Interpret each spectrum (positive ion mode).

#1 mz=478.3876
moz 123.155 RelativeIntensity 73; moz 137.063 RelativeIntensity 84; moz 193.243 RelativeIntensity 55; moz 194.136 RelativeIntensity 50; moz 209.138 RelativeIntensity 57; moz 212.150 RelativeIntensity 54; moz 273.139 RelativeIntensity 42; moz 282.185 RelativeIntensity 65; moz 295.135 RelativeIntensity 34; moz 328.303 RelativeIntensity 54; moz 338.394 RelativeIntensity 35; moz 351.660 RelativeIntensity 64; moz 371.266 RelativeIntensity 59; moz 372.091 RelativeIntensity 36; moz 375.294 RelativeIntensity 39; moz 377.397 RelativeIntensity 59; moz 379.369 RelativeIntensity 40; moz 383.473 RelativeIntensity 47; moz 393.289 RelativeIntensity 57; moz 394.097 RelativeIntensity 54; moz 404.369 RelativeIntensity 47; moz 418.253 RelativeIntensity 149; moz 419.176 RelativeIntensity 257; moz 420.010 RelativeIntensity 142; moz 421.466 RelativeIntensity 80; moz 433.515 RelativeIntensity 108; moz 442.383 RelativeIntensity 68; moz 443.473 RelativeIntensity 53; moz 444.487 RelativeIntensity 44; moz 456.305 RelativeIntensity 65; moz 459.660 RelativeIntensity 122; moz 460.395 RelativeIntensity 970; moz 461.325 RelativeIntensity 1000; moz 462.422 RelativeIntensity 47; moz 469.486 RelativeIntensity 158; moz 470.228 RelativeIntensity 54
Tentative composition C29H52NO4+. This scan alone may not settle the call. Some main peaks are unassigned, so the spectrum may be mixed. RT = 5095 s

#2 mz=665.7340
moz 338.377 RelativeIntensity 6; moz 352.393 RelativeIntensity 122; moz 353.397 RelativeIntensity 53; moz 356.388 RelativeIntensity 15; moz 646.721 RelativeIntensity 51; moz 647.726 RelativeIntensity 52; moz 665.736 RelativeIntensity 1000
Reads as inorganic or metal-containing ion. This scan alone may not settle the call. (p = 0.50). RT = 5098 s

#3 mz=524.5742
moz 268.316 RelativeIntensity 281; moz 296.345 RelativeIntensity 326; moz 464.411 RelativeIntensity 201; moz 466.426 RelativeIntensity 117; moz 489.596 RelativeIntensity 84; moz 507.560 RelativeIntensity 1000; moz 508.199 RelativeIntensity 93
Tentative composition C35H74NO+. RT = 5105 s

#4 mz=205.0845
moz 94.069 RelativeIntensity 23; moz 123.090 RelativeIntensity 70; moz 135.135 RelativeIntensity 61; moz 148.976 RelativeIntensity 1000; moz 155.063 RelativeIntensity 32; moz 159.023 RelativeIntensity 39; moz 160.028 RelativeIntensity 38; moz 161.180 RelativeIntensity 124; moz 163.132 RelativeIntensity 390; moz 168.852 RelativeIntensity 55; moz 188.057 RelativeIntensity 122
Mass differences fit NH3 to 188.057. No formula scored well. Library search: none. RT = 5110 s

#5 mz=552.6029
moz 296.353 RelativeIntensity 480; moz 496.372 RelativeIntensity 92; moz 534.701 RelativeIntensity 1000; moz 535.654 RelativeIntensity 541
Reads as inorganic or metal-containing ion. (p = 0.80). RT = 5110 s

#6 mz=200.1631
moz 98.096 RelativeIntensity 104 ann C6H12N+; moz 116.107 RelativeIntensity 556 ann C6H14NO+; moz 139.123 RelativeIntensity 79; moz 140.107 RelativeIntensity 90 ann C8H14NO+; moz 140.126 RelativeIntensity 24; moz 158.117 RelativeIntensity 1000 ann C8H16NO2+; moz 200.164 RelativeIntensity 514 ann C11H22NO2+ precursor
Likely formula C11H21NO2 ([M+H]+, ion C11H22NO2+). (p = 0.74). RT = 5111 s

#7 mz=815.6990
moz 184.014 RelativeIntensity 1000 ann C7H7NO3P+; moz 184.873 RelativeIntensity 40; moz 630.727 RelativeIntensity 42; moz 674.749 RelativeIntensity 23; moz 685.356 RelativeIntensity 22; moz 713.737 RelativeIntensity 20; moz 727.884 RelativeIntensity 23; moz 755.901 RelativeIntensity 68; moz 757.634 RelativeIntensity 40; moz 771.286 RelativeIntensity 20; moz 797.851 RelativeIntensity 396; moz 798.873 RelativeIntensity 51; moz 799.935 RelativeIntensity 28
A weak lead: SM 42:1;O2, C47H96N2O6P, [M]+. (p = 0.58). RT = 5126 s

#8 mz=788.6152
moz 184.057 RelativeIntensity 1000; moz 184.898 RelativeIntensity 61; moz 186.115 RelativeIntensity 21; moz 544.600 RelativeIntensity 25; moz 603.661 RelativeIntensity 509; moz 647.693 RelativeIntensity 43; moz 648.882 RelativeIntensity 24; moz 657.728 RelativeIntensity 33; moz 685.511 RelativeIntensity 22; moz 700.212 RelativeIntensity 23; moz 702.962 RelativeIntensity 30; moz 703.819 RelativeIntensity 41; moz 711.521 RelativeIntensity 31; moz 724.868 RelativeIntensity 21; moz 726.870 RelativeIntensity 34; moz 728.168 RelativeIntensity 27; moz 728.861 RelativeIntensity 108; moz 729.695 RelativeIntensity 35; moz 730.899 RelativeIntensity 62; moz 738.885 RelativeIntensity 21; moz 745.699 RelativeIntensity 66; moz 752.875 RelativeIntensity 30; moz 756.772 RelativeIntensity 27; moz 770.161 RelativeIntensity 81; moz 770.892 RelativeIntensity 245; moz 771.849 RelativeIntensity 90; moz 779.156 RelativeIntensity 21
Tentative composition C44H87NO8P+. RT = 5129 s

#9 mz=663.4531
moz 439.202 RelativeIntensity 116 ann C26H32O4P+; moz 495.265 RelativeIntensity 1000 ann C30H40O4P+; moz 551.327 RelativeIntensity 789 ann C34H48O4P+; moz 607.390 RelativeIntensity 246 ann C38H56O4P+; moz 663.454 RelativeIntensity 33 ann C42H64O4P+ precursor
Likely Tris(2,4-di-tert-butylphenyl)phosphate, CC(C)(C)c1ccc(OP(=O)(Oc2ccc(C(C)(C)C)cc2C(C)(C)C)Oc2ccc(C(C)(C)C)cc2C(C)(C)C)c(C(C)(C)C)c1 or a close isomer (C42H63O4P, [M+H]+). (p = 0.75). RT = 5135 s.
Ranked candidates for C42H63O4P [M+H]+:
  Tris(2,4-di-tert-butylphenyl)phosphate, CC(C)(C)c1ccc(OP(=O)(Oc2ccc(C(C)(C)C)cc2C(C)(C)C)Oc2ccc(C(C)(C)C)cc2C(C)(C)C)c(C(C)(C)C)c1 (0.49)
  tris(3,5-ditert-butylphenyl) phosphate, CC(C)(C)c1cc(OP(=O)(Oc2cc(C(C)(C)C)cc(C(C)(C)C)c2)Oc2cc(C(C)(C)C)cc(C(C)(C)C)c2)cc(C(C)(C)C)c1 (0.04)
  none of these (0.47)

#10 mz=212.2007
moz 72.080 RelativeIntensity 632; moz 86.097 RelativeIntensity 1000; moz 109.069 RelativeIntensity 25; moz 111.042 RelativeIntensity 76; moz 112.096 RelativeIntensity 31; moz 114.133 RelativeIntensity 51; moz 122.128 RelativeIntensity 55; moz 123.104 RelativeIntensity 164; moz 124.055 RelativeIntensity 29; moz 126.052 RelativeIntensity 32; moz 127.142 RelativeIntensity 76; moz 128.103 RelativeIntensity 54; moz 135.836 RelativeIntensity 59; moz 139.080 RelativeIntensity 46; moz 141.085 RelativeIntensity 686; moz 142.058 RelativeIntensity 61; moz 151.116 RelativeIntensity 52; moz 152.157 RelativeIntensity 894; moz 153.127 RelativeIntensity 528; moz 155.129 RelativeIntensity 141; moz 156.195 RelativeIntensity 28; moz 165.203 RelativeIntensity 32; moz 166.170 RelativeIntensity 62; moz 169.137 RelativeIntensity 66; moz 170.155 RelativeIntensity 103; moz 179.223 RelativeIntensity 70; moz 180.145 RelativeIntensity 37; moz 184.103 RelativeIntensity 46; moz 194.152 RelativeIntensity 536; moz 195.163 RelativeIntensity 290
Likely formula C13H25NO ([M+H]+, ion C13H26NO+). RT = 5138 s

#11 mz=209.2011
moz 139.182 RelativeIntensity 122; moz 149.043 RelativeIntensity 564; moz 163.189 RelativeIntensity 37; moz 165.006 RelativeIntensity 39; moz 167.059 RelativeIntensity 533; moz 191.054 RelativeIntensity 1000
Composition C13H25N2+; not identified further. This scan alone may not settle the call. Some main peaks are unassigned, so the spectrum may be mixed. RT = 5140 s

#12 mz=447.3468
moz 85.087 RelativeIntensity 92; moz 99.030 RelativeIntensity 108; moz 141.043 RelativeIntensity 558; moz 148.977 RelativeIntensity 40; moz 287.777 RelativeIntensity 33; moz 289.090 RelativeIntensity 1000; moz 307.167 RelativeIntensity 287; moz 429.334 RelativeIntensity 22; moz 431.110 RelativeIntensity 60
Tentative composition C28H47O4+. Some main peaks are unassigned, so the spectrum may be mixed. RT = 5142 s

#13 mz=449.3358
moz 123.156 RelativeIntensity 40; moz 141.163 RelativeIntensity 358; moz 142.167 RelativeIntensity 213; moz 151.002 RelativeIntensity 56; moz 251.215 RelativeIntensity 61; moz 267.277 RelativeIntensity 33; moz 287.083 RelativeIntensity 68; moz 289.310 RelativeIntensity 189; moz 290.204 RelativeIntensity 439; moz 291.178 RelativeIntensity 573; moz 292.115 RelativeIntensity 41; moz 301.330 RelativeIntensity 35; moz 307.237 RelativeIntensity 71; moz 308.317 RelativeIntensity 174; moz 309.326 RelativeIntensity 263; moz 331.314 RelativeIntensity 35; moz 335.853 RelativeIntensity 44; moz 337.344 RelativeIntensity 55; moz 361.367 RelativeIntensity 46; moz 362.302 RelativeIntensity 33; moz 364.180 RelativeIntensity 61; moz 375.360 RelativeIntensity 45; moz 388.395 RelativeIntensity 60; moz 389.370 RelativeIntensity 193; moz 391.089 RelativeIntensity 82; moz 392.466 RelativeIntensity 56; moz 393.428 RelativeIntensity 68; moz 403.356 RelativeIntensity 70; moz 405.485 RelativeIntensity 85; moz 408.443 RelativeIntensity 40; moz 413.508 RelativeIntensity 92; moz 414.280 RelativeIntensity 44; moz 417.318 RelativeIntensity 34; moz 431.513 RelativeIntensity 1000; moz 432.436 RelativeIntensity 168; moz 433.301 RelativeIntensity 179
Mass differences fit C2H8NO4P to 308.317. Fragments with one fitting formula: 141.163 C10H21+. No formula scored well. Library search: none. RT = 5146 s

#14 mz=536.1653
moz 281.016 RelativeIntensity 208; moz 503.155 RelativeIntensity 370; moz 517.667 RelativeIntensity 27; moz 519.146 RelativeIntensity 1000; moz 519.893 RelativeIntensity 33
Reads as siloxane background ion. This scan alone may not settle the call. (p = 0.93). RT = 5149 s

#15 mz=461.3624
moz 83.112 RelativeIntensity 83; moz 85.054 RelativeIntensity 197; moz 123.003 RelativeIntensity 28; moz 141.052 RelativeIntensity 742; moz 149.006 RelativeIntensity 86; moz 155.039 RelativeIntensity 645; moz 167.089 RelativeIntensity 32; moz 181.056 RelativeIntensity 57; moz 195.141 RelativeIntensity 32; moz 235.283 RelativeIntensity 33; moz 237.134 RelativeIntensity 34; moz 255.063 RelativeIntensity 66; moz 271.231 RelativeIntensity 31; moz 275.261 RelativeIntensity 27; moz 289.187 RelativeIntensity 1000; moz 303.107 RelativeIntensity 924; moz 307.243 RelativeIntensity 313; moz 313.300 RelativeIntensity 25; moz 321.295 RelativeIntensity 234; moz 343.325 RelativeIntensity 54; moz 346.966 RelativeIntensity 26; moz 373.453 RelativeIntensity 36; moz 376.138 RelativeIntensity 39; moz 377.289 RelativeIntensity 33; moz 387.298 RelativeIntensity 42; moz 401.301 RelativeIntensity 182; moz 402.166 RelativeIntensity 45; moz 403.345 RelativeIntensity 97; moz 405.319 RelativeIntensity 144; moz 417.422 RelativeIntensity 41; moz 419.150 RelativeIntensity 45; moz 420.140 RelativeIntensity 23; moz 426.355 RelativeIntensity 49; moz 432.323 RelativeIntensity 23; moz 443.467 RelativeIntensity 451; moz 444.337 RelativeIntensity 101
Tentative composition C29H49O4+. This scan alone may not settle the call. Some main peaks are unassigned, so the spectrum may be mixed. RT = 5150 s

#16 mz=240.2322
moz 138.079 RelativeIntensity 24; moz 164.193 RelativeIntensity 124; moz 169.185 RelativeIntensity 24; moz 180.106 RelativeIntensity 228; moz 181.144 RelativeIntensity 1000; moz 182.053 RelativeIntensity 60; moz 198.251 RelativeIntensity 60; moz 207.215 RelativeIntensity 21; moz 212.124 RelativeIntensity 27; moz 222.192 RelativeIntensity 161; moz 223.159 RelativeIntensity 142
Tentative composition C15H30NO+. Some main peaks are unassigned, so the spectrum may be mixed. RT = 5152 s

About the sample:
Organism: Homo sapiens
MS platform: LTQ Orbitrap Velos
Time: 36 h
Material: primary lung fibroblasts
Method: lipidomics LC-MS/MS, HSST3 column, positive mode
Treatment: mock infection (control)
Dataset: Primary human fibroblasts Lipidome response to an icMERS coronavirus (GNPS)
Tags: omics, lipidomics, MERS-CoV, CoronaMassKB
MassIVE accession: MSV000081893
